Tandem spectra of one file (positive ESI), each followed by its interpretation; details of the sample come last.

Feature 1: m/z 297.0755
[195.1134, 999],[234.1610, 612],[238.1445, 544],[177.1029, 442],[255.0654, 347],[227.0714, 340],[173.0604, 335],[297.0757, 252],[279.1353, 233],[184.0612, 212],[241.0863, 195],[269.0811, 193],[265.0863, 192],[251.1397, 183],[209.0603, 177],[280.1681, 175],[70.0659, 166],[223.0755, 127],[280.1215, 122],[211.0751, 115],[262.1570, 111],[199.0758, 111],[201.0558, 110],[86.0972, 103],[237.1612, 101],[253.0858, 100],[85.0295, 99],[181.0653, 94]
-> Precursor loses CO to 269.0811, C2H2O to 255.0654, C2H2O3 to 223.0755, C3H2O3 to 211.0751. Low-mass fragments fit 86.0972 C5H12N+, 70.0659 C4H8N+. Formula: undetermined. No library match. Eluted at 7.9 min.

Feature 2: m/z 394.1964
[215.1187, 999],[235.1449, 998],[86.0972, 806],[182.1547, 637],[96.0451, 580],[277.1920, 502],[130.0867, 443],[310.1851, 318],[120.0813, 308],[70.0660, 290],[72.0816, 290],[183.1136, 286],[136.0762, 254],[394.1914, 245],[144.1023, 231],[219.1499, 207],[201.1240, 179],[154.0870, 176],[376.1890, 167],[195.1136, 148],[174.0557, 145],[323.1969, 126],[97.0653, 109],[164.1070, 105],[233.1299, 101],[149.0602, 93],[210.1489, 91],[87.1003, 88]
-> [M+H]+ of C19H27N3O6; probably Glu-Val-Phe, CC(C)C(NC(=O)C(N)CCC(=O)O)C(=O)NC(Cc1ccccc1)C(=O)O or a near isomer. Eluted at 7.9 min.
Peaks: m/z 376.1890 C19H26N3O5+ loss of H2O; m/z 323.1969 C17H27N2O4+ loss of C2HNO2; m/z 277.1920 C16H25N2O2+; m/z 235.1449 C13H19N2O2+; m/z 233.1299 C13H17N2O2+; m/z 219.1499 C13H19N2O+; m/z 215.1187 C13H15N2O+; m/z 210.1489 C12H20NO2+; m/z 201.1240 C9H17N2O3+; m/z 195.1136 C10H15N2O2+; m/z 183.1136 C9H15N2O2+; m/z 182.1547 C11H20NO+; m/z 174.0557 C10H8NO2+; m/z 164.1070 C10H14NO+; m/z 154.0870 C8H12NO2+; m/z 149.0602 C9H9O2+; m/z 144.1023 C7H14NO2+; m/z 136.0762 C8H10NO+; m/z 130.0867 C6H12NO2+; m/z 120.0813 C8H10N+; m/z 97.0653 C6H9O+; m/z 96.0451 C5H6NO+; m/z 86.0972 C5H12N+; m/z 72.0816 C4H10N+; m/z 70.0660 C4H8N+

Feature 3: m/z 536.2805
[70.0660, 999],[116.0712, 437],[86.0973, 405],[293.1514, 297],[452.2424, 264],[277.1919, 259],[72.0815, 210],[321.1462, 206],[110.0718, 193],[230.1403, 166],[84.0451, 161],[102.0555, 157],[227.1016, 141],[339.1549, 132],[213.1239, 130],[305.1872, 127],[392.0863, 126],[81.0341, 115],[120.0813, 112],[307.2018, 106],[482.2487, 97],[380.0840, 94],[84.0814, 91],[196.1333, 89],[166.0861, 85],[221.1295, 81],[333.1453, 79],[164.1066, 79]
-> Low-mass fragments fit 120.0813 C8H10N+, 116.0712 C5H10NO2+, 110.0718 C5H8N3+, 102.0555 C4H8NO2+, 86.0973 C5H12N+, 84.0814 C5H10N+, 84.0451 C4H6NO+, 81.0341 C5H5O+, 72.0815 C4H10N+, 70.0660 C4H8N+. Formula: undetermined. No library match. Eluted at 7.9 min.

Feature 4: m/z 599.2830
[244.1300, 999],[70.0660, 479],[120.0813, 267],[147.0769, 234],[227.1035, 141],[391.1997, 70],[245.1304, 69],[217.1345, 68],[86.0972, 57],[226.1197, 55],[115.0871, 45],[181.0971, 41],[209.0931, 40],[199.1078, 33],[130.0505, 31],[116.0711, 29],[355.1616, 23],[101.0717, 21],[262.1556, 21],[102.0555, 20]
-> C29H39N6O8+; most likely C29H38N6O8 as [M+H]+. No structure assigned. Eluted at 7.9 min.
Peaks: m/z 391.1997 C19H27N4O5+; m/z 244.1300 C10H18N3O4+; m/z 227.1035 C10H15N2O4+; m/z 226.1197 C10H16N3O3+; m/z 217.1345 C13H17N2O+; m/z 181.0971 C9H13N2O2+; m/z 147.0769 C5H11N2O3+; m/z 120.0813 C8H10N+; m/z 115.0871 C5H11N2O+; m/z 86.0972 C5H12N+; m/z 70.0660 C4H8N+
Ranked candidates for C29H38N6O8 [M+H]+: NC(=O)CCC(NC(=O)C1CCCN1C(=O)C(Cc1ccccc1)NC(=O)C1CCCN1C(=O)C1CCC(=O)N1)C(=O)O (in silico): 0.11; other: 0.89

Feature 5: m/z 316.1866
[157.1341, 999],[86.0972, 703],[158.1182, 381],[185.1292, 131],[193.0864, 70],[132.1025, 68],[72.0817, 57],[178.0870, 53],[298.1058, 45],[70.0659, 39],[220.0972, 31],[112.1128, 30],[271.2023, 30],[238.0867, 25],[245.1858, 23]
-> C14H26N3O5+; most likely C14H25N3O5 as [M+H]+. No structure assigned. Eluted at 7.9 min.
Peaks: m/z 193.0864 C11H13O3+; m/z 185.1292 C9H17N2O2+; m/z 158.1182 C8H16NO2+; m/z 157.1341 C8H17N2O+; m/z 132.1025 C6H14NO2+; m/z 86.0972 C5H12N+; m/z 72.0817 C4H10N+

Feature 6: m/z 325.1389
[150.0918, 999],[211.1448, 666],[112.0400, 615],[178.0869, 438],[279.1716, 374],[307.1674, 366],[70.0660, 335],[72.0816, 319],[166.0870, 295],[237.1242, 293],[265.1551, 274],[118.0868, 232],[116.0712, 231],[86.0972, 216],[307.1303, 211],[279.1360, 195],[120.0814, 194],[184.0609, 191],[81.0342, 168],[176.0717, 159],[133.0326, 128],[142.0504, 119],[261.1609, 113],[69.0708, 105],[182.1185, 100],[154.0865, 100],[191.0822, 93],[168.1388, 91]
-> C15H21N2O6+; most likely C15H20N2O6 as [M+H]+. No structure assigned. Eluted at 7.9 min.
Peaks: m/z 307.1303 C15H19N2O5+ loss of H2O; m/z 279.1360 C14H19N2O4+ loss of CH2O2; m/z 237.1242 C12H17N2O3+ loss of C3H4O3; m/z 211.1448 C11H19N2O2+; m/z 191.0822 C10H11N2O2+; m/z 184.0609 C8H10NO4+; m/z 182.1185 C10H16NO2+; m/z 178.0869 C10H12NO2+; m/z 176.0717 C10H10NO2+; m/z 168.1388 C10H18NO+; m/z 166.0870 C9H12NO2+; m/z 154.0865 C8H12NO2+; m/z 150.0918 C9H12NO+; m/z 142.0504 C6H8NO3+; m/z 120.0814 C8H10N+; m/z 118.0868 C5H12NO2+; m/z 116.0712 C5H10NO2+; m/z 112.0400 C5H6NO2+; m/z 86.0972 C5H12N+; m/z 81.0342 C5H5O+; m/z 72.0816 C4H10N+; m/z 70.0660 C4H8N+; m/z 69.0708 C5H9+

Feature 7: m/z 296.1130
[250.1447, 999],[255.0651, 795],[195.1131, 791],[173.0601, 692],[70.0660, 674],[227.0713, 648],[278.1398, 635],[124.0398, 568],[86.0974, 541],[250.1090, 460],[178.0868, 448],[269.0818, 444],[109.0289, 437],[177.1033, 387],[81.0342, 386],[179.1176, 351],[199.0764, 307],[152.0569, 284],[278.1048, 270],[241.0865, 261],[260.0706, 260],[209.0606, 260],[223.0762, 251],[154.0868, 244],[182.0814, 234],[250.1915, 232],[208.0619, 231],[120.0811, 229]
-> Best ion formula, uncertain: C14H18NO6+. This scan alone may not settle the call. Eluted at 7.9 min.

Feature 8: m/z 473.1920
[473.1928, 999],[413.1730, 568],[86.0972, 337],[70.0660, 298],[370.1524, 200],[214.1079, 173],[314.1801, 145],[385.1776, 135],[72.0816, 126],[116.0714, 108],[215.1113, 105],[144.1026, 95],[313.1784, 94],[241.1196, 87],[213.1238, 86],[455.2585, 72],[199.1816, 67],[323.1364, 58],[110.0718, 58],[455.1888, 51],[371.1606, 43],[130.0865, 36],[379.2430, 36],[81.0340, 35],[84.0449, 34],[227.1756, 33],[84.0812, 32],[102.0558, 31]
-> C24H29N2O8+; most likely C24H28N2O8 as [M+H]+. No structure assigned. Eluted at 7.9 min.
Peaks: m/z 473.1928 precursor; m/z 413.1730 C22H25N2O6+ loss of C2H4O2; m/z 385.1776 C21H25N2O5+ loss of C3H4O3; m/z 371.1606 C20H23N2O5+; m/z 370.1524 C17H24NO8+; m/z 314.1801 C22H22N2+•; m/z 241.1196 C11H17N2O4+; m/z 227.1756 C12H23N2O2+; m/z 214.1079 C10H16NO4+; m/z 213.1238 C10H17N2O3+; m/z 144.1026 C7H14NO2+; m/z 130.0865 C6H12NO2+; m/z 116.0714 C5H10NO2+; m/z 102.0558 C4H8NO2+; m/z 86.0972 C5H12N+; m/z 84.0812 C5H10N+; m/z 84.0449 C4H6NO+; m/z 81.0340 C5H5O+; m/z 72.0816 C4H10N+; m/z 70.0660 C4H8N+

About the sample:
Source given for the study: cereal vinegar sediment (food)
MS platform: Q Exactive HF-X
Study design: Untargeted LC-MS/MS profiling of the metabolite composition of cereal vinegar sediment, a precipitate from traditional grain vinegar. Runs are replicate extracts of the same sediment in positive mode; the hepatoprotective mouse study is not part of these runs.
Extract: 80% methanol
Material: cereal vinegar sediment
Method: positive mode, HSS T3, Q Exactive HF-X
Dataset: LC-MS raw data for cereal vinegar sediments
Tags: cereal vinegar sediment, LC-MS
